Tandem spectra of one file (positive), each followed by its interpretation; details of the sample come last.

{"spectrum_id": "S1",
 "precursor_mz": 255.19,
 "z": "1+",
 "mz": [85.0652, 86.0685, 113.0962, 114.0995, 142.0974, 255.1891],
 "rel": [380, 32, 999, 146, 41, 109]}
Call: Tentative composition C13H24N3O2+. What was isolated is the M+1 isotope of that ion. Eluted at 2.6 min.

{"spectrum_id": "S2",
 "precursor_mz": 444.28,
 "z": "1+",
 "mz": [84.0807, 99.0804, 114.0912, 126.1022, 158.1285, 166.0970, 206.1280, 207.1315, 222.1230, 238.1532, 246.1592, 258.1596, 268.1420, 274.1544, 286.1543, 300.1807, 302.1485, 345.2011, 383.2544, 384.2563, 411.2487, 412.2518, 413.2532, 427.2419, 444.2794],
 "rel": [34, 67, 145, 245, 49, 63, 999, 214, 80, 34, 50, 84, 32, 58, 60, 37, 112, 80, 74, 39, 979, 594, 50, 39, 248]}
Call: By mass alone: 126.1022 C6H12N3+, 114.0912 C6H12NO+, 99.0804 C6H11O+. Eluted at 2.7 min.

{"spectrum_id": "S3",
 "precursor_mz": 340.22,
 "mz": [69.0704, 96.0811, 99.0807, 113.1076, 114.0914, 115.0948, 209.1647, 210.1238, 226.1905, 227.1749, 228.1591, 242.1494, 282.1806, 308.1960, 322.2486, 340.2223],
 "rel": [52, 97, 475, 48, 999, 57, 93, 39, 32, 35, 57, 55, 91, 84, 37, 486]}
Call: By mass alone: 114.0914 C6H12NO+, 99.0807 C6H11O+, 96.0811 C6H10N+, 69.0704 C5H9+. Eluted at 2.6 min.

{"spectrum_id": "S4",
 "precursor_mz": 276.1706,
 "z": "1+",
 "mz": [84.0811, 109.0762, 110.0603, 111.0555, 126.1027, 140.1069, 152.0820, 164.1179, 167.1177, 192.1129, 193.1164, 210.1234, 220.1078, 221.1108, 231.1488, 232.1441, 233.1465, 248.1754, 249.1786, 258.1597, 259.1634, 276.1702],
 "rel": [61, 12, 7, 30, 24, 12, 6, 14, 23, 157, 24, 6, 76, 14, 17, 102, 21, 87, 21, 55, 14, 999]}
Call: By mass alone: 140.1069 C8H14NO+, 126.1027 C6H12N3+, 111.0555 C5H7N2O+, 109.0762 C6H9N2+, 84.0811 C5H10N+. Eluted at 2.7 min.

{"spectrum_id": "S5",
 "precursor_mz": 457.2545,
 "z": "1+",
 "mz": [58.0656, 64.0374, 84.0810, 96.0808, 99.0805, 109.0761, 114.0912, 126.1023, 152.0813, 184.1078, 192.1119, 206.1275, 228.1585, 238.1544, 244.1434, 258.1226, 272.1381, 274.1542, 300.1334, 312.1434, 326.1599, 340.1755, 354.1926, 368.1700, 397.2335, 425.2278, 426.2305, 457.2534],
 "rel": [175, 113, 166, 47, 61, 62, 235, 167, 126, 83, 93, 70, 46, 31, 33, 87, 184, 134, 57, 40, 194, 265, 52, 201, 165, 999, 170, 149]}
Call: By mass alone: 126.1023 C6H12N3+, 114.0912 C6H12NO+, 109.0761 C6H9N2+, 99.0805 C6H11O+, 84.0810 C5H10N+, 58.0656 C3H8N+. Eluted at 2.8 min.

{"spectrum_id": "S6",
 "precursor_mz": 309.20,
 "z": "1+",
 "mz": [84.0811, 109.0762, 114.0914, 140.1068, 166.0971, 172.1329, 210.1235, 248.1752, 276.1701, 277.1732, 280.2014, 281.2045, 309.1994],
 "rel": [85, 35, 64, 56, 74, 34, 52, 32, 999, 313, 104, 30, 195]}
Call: Composition C16H26N3O3+; not identified further. What was isolated is the M+1 isotope of that ion. Eluted at 2.6 min.

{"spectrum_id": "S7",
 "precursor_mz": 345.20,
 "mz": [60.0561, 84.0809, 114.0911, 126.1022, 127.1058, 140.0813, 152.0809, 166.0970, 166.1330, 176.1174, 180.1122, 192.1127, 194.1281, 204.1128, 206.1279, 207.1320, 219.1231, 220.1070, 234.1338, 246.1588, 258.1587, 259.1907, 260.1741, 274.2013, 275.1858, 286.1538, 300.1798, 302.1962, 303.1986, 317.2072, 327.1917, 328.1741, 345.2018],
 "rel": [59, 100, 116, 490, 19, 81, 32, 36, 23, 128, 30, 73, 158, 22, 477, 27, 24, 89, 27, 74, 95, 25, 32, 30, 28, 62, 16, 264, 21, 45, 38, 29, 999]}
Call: By mass alone: 114.0911 C6H12NO+, 84.0809 C5H10N+. Eluted at 2.7 min.

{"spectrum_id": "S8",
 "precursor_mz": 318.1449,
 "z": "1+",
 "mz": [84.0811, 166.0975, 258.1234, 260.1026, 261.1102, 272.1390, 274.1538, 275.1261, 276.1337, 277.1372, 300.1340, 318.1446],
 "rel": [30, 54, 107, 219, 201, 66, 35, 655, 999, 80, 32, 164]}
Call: By mass alone: 166.0975 C8H12N3O+. Eluted at 2.7 min.

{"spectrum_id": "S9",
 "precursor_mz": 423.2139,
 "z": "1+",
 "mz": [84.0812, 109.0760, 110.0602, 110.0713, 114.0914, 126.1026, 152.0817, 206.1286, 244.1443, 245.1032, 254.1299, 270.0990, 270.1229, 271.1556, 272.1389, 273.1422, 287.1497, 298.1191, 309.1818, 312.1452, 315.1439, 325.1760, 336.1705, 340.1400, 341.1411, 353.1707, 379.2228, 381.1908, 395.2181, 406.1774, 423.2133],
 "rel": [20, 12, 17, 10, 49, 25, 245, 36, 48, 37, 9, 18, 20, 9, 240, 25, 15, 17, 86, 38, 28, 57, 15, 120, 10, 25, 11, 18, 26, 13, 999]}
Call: By mass alone: 152.0817 C7H10N3O+, 126.1026 C6H12N3+, 114.0914 C6H12NO+, 110.0602 C6H8NO+, 84.0812 C5H10N+. Eluted at 2.6 min.

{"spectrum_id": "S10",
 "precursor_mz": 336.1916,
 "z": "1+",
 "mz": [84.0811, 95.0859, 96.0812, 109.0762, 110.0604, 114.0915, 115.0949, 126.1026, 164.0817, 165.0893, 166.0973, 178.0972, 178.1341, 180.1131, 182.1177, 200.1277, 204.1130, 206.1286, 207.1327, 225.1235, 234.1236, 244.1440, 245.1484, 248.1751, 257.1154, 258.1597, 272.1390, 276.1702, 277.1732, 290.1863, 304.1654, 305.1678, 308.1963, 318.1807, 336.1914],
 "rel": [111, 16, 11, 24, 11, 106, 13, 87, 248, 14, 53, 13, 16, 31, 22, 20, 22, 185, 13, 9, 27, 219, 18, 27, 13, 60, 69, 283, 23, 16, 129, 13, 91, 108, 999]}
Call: By mass alone: 166.0973 C8H12N3O+, 164.0817 C8H10N3O+, 126.1026 C6H12N3+, 114.0915 C6H12NO+, 109.0762 C6H9N2+, 95.0859 C7H11+, 84.0811 C5H10N+. Eluted at 2.6 min.

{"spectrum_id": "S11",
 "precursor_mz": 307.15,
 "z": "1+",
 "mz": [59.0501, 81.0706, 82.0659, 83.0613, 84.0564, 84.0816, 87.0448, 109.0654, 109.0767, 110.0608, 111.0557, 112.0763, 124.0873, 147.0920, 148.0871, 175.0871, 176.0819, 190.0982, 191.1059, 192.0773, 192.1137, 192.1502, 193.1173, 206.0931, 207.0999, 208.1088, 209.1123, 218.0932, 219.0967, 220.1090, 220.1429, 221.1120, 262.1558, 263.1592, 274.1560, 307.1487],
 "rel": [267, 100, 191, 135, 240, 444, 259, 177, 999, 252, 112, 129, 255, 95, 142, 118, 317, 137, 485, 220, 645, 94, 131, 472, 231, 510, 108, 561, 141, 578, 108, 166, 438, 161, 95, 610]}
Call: By mass alone: 148.0871 C8H10N3+, 124.0873 C6H10N3+, 112.0763 C6H10NO+, 111.0557 C5H7N2O+, 110.0608 C6H8NO+, 109.0767 C6H9N2+, 109.0654 C7H9O+. Eluted at 2.7 min.

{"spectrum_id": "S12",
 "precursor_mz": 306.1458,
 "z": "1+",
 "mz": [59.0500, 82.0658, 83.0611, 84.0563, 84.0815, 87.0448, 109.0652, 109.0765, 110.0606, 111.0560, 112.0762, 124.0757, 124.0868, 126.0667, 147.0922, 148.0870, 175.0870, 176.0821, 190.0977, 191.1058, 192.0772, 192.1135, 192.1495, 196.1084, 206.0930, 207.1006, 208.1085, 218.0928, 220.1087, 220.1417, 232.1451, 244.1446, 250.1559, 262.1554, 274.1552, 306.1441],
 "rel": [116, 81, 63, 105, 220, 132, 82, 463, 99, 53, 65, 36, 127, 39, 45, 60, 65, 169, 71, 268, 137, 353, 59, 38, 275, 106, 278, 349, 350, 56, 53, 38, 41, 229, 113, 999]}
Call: By mass alone: 148.0870 C8H10N3+, 147.0922 C9H11N2+, 126.0667 C5H8N3O+, 124.0868 C6H10N3+, 124.0757 C7H10NO+, 112.0762 C6H10NO+, 111.0560 C5H7N2O+, 110.0606 C6H8NO+, 109.0765 C6H9N2+, 109.0652 C7H9O+, 87.0448 C4H7O2+, 84.0815 C5H10N+, 83.0611 C4H7N2+, 82.0658 C5H8N+. Eluted at 2.7 min.

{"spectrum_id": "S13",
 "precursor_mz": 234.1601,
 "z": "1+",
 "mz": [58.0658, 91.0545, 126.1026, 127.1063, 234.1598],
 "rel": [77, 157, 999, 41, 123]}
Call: By mass alone: 126.1026 C6H12N3+, 91.0545 C7H7+, 58.0658 C3H8N+. Eluted at 2.6 min.

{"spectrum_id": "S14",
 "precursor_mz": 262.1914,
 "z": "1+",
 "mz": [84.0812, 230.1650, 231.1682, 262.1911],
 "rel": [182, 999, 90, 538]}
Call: By mass alone: 84.0812 C5H10N+. Eluted at 2.7 min.

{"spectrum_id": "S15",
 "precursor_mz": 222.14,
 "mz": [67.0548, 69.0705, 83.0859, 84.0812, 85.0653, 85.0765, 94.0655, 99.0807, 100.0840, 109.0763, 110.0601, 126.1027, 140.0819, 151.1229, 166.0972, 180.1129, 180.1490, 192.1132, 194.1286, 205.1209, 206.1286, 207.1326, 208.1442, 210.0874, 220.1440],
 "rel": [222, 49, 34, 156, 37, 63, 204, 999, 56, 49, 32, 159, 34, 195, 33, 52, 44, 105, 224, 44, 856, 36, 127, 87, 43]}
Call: By mass alone: 85.0765 C4H9N2+. Eluted at 2.6 min.

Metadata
Sample origin: Euphorbiaceae
MS platform: Q-Exactive Plus
Study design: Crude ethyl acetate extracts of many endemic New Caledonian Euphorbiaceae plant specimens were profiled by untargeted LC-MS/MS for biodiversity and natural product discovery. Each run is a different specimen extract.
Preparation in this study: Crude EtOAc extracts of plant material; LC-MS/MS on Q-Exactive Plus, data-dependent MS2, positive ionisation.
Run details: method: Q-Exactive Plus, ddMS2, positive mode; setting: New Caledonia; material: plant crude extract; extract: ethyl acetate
Study: New Caledonian Euphorbiaceae part2
Repository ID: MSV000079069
